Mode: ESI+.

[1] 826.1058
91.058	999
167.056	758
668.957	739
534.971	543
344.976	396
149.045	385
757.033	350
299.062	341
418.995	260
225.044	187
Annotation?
No confident match or formula. Retention time: 11.2 min.

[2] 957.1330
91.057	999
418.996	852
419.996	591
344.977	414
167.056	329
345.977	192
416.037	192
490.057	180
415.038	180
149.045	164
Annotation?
Small ions: 149.045 C5H9O5+. Retention time: 12.5 min.

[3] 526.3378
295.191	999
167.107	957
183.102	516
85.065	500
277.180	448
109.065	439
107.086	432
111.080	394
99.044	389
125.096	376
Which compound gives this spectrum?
Ion C28H48NO8+, likely [M+NH4]+ of C28H44O8; structure open. (p = 0.88). Retention time: 10.4 min.
Peak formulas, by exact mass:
  85.065 C5H9O+
  99.044 C5H7O2+
  107.086 C8H11+
  109.065 C7H9O+
  111.080 C7H11O+
  183.102 C10H15O3+
  277.180 C17H25O3+
  295.191 C17H27O4+

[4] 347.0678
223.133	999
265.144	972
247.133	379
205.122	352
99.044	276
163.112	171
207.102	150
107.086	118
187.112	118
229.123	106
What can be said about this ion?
Small ions: 107.086 C8H11+, 99.044 C5H7O2+. Retention time: 9.9 min.

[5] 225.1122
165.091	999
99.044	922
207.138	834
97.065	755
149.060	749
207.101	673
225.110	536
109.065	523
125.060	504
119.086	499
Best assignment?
Neutral losses: H2O to 207.101. Small ions: 119.086 C9H11+, 109.065 C7H9O+, 99.044 C5H7O2+, 97.065 C6H9O+. Retention time: 14.8 min.

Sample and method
Source given for the study: environmental samples
Acquired on: Q Exactive
Study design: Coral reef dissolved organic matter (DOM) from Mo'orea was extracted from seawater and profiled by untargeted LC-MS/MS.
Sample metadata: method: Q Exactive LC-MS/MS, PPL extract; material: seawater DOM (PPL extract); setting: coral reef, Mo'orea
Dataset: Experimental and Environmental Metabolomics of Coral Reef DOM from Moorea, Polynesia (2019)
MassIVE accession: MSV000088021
